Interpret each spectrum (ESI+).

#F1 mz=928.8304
strong (>30%): 81.071 [C6H9+] 95.086 [C7H11+] 74.097 67.055 [C5H7+] 109.102 [C8H13+] 69.071 [C5H9+] 83.086 [C6H11+] 121.101 [C9H13+] 631.565 [C41H75O4+] 71.086 [C5H11+] 655.494
medium (5-30%): 93.070 [C7H9+] 97.102 [C7H13+] 71.061 577.519 [C37H69O4+] 893.716 79.055 [C6H7+] 107.086 [C8H11+] 575.503 [C37H67O4+] 629.554 [C41H73O4+] 123.118 [C9H15+] 135.118 [C10H15+] 313.275 [C19H37O3+] 91.055 [C7H7+] 85.102 [C6H13+] 149.133 [C11H17+] 91.937 119.086 [C9H11+] 88.113 111.117 [C8H15+] 339.293 601.518 [C39H69O4+] 605.551 [C39H73O4+] 599.502 [C39H67O4+] 147.117 [C11H15+] 133.102 [C10H13+]
-> Ion formula probably C59H110NO6+. Retention 15.5 min.

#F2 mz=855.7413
strong (>30%): 855.741 [C50H99N2O8+ (precursor)]
medium (5-30%): 81.071 [C6H9+] 71.086 [C5H11+] 577.515 [C32H69N2O6+] 109.102 [C8H13+] 123.117 [C9H15+] 67.055 [C5H7+] 69.071 [C5H9+]
weak (<5%): 226.954 85.102 [C6H13+] 91.930 83.086 [C6H11+] 74.097 [C4H12N+] 391.315 428.955 68.924 90.977
-> Tentatively the lipid HexCer 44:2;O2 (C50H95NO8, [M+NH4]+). This scan alone may not settle the call. Retention 15.5 min.

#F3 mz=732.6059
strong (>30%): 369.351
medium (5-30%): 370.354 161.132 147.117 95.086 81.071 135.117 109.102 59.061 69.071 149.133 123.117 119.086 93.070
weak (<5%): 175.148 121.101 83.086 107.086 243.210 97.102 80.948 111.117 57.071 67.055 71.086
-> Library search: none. No confident formula. Fragments with one fitting formula: 161.132 C12H17+, 149.133 C11H17+, 147.117 C11H15+, 135.117 C10H15+, 123.117 C9H15+, 119.086 C9H11+, 109.102 C8H13+, 95.086 C7H11+, 93.070 C7H9+, 81.071 C6H9+, 69.071 C5H9+, 59.061 C2H7N2+. Retention 15.7 min.

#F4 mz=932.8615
strong (>30%): 74.097 102.128 95.086 [C7H11+] 81.070 [C6H9+] 88.113
medium (5-30%): 633.578 85.102 [C6H13+] 67.055 [C5H7+] 897.750 71.086 [C5H11+] 109.102 [C8H13+] 69.071 [C5H9+] 635.594 575.501 603.529 93.070 [C7H9+] 895.735 83.086 [C6H11+] 91.929 97.102 [C7H13+] 634.586 659.593
weak (<5%): 121.101 [C9H13+] 896.721 639.485 632.574 837.698 641.509 75.100 103.131 123.117 363.723 128.011
-> Ion formula probably C59H114NO6+. Retention 15.7 min.

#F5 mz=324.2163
strong (>30%): 149.023 [C8H5O3+]
medium (5-30%): 205.086 150.027
-> [M+NH4]+ of C18H26O4; a weak lead is 2-O-(3-methylbutyl) 1-O-pentyl benzene-1,2-dicarboxylate, CCCCCOC(=O)c1ccccc1C(=O)OCCC(C)C or something close to it. Class: Benzene and substituted derivatives. Retention 15.6 min.

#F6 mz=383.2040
strong (>30%): 383.204 [C18H32NaO7+ (precursor)]
medium (5-30%): 103.076 [C5H11O2+] 59.061 81.070 [C6H9+] 88.113 102.128 327.142 [C14H24NaO7+ (loss of C4H8)]
weak (<5%): 80.949 95.086 [C7H11+] 83.086 [C6H11+] 69.071 [C5H9+] 103.131 59.050 [C3H7O+] 267.120 [C12H20NaO5+] 87.045 [C4H7O2+] 109.102 [C8H13+] 135.117 [C10H15+] 82.945 67.055 [C5H7+] 90.977 71.086 [C5H11+] 57.071 [C4H9+]
-> Likely Tributyl citrate, CCCCOC(=O)CC(O)(CC(=O)OCCCC)C(=O)OCCCC (C18H32O7, [M+Na]+). Retention 15.6 min.
Chance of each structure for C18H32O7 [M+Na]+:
  Tributyl citrate, CCCCOC(=O)CC(O)(CC(=O)OCCCC)C(=O)OCCCC (0.71)
  other (0.29)

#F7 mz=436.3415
strong (>30%): 149.023 [C8H5O3+]
medium (5-30%): 71.086 [C5H11+] 167.034 [C8H7O4+] 88.113 57.071 [C4H9+] 150.026
weak (<5%): 279.160 [C16H23O4+] 113.133
-> Ion C26H46NO4+, likely [M+NH4]+ of C26H42O4; structure open. Class: Benzene and substituted derivatives. Retention 15.6 min.
Chance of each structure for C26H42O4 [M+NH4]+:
  Dinonyl phthalate, CCCCCCCCCOC(=O)c1ccccc1C(=O)OCCCCCCCCC (0.11)
  Octyl decyl phthalate, CCCCCCCCCCOC(=O)c1ccccc1C(=O)OCCCCCCCC (0.05)
  1-O-heptyl 2-O-undecyl benzene-1,2-dicarboxylate, CCCCCCCCCCCOC(=O)c1ccccc1C(=O)OCCCCCCC (0.04)
  bis(2-ethylheptyl) benzene-1,2-dicarboxylate, CCCCCC(CC)COC(=O)c1ccccc1C(=O)OCC(CC)CCCCC (0.03)
  other (0.77)

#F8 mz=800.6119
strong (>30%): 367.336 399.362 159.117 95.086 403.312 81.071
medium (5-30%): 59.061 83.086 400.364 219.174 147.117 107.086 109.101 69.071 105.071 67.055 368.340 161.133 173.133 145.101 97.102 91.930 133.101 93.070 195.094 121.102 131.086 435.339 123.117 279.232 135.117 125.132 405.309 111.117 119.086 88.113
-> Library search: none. No confident formula. Fragments with one fitting formula: 173.133 C13H17+, 161.133 C12H17+, 159.117 C12H15+, 147.117 C11H15+, 145.101 C11H13+, 135.117 C10H15+, 133.101 C10H13+, 131.086 C10H11+, 125.132 C9H17+, 123.117 C9H15+, 121.102 C9H13+, 119.086 C9H11+, 111.117 C8H15+, 109.101 C8H13+, 107.086 C8H11+, 105.071 C8H9+, 97.102 C7H13+, 95.086 C7H11+, 93.070 C7H9+, 88.113 C5H14N+, 83.086 C6H11+, 81.071 C6H9+, 69.071 C5H9+, 67.055 C5H7+, 59.061 C2H7N2+. Retention 15.5 min.

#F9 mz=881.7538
strong (>30%): 881.754 [C55H102NaO6+ (precursor)]
medium (5-30%): 81.071 [C6H9+] 95.086 [C7H11+] 67.055 [C5H7+] 579.532 [C35H72NaO4+] 71.086 [C5H11+] 83.086 [C6H11+] 109.101 [C8H13+] 69.071 [C5H9+] 577.521 580.539
weak (<5%): 85.102 [C6H13+] 607.562 123.117 [C9H15+] 97.102 [C7H13+] 121.102 [C9H13+] 578.527 603.536 581.541 625.518 [C39H70NaO4+] 599.503 135.117 [C10H15+] 606.550 93.071 [C7H9+] 79.055 [C6H7+] 111.118 [C8H15+] 149.133 [C11H17+] 96.090 265.253 [C18H33O+] 137.133 [C10H17+] 852.388 626.519 247.242 [C18H31+] 239.237 [C16H31O+] 871.768 296.313
-> Ion formula probably C55H102NaO6+. Retention 15.6 min.

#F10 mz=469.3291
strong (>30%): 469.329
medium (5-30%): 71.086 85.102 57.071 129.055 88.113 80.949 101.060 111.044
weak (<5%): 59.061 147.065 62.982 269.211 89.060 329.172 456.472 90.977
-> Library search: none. Formula candidates: C22H49N2O6S+ (score 0.14, explains 74%). Fragments with one fitting formula: 111.044 C6H7O2+, 101.060 C5H9O2+, 89.060 C4H9O2+, 88.113 C5H14N+, 85.102 C6H13+, 71.086 C5H11+, 59.061 C2H7N2+, 57.071 C4H9+. Retention 15.7 min.

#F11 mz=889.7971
strong (>30%): 95.086 [C7H11+] 81.071 [C6H9+] 67.055 [C5H7+] 591.533 [C33H71N2O6+] 88.113 [C5H14N+] 109.102 [C8H13+] 83.086 [C6H11+] 589.516 [C33H69N2O6+] 93.070 [C7H9+] 69.071 [C5H9+] 135.117 [C10H15+] 71.086 [C5H11+] 575.503 577.518 107.086 [C8H11+]
medium (5-30%): 97.102 [C7H13+] 617.511 615.492 79.055 [C6H7+] 603.530 [C34H71N2O6+] 601.517 [C34H69N2O6+] 85.102 [C6H13+] 590.517 121.101 [C9H13+] 123.117 [C9H15+] 99.081 [C6H11O+] 735.092 355.069 602.526 565.212 576.508 522.104 91.055 [C7H7+] 629.085 91.936 149.926
-> Ion formula probably C55H105N2O6+. Another ion of the same compound would help confirm this. Retention 15.6 min.

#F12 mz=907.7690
strong (>30%): 907.770 [C57H104NaO6+ (precursor)]
medium (5-30%): 95.086 [C7H11+] 81.071 [C6H9+] 605.548 [C37H74NaO4+] 607.557 606.551 67.055 [C5H7+] 109.102 [C8H13+] 69.070 [C5H9+] 83.086 [C6H11+] 71.086 [C5H11+] 74.097 93.071 [C7H9+] 604.539 97.102 [C7H13+] 603.539 [C39H71O4+] 102.128 135.117 [C10H15+] 88.113 608.571 85.102 [C6H13+]
weak (<5%): 96.090 107.086 [C8H11+] 121.101 [C9H13+] 265.255 [C18H33O+] 123.117 [C9H15+] 638.197 577.526 625.520 689.095 82.074 133.102 [C10H13+] 111.117 [C8H15+] 79.055 [C6H7+] 472.565 135.889
-> Ion C57H104NaO6+, likely [M+Na]+ of C57H104O6; structure open. Class: Glycerolipids. This scan alone may not settle the call. Retention 15.5 min.

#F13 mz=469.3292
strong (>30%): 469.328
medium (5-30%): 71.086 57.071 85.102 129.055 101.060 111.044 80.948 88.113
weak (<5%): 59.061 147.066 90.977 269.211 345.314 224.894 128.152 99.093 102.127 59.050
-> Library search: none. Formula candidates: C22H49N2O6S+ (score 0.30, explains 76%). Fragments with one fitting formula: 101.060 C5H9O2+, 99.093 C5H11N2+, 88.113 C5H14N+, 85.102 C6H13+, 71.086 C5H11+, 59.061 C2H7N2+, 59.050 C3H7O+, 57.071 C4H9+. Retention 15.5 min.

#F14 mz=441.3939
strong (>30%): 59.061 71.086 [C5H11+] 111.044 [C6H7O2+]
medium (5-30%): 129.055 [C6H9O3+] 57.071 [C4H9+] 101.060 [C5H9O2+] 147.065 [C6H11O4+] 85.102 [C6H13+] 88.113 80.948
weak (<5%): 241.179
-> Ion C27H53O4+, likely [M+H]+ of C27H52O4; structure open. Class: Fatty Acyls. Retention 15.6 min.
Chance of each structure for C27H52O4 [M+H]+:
  CCCCCCCCCCCCCOC(=O)CCCCC(=O)OCCCCCCCC (in silico) (0.14)
  other (0.86)

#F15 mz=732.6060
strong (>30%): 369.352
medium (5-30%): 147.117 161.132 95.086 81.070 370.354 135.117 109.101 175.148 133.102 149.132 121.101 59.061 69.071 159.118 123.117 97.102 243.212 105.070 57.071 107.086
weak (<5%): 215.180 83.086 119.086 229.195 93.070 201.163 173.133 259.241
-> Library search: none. Formula candidates: C52H78NO+ (score 0.20, explains 91%). Fragments with one fitting formula: 161.132 C12H17+, 159.118 C12H15+, 149.132 C11H17+, 147.117 C11H15+, 135.117 C10H15+, 133.102 C10H13+, 123.117 C9H15+, 121.101 C9H13+, 109.101 C8H13+, 107.086 C8H11+, 105.070 C8H9+, 97.102 C7H13+, 95.086 C7H11+, 81.070 C6H9+, 69.071 C5H9+, 59.061 C2H7N2+, 57.071 C4H9+. Retention 15.5 min.

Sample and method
Species: Homo sapiens
Sample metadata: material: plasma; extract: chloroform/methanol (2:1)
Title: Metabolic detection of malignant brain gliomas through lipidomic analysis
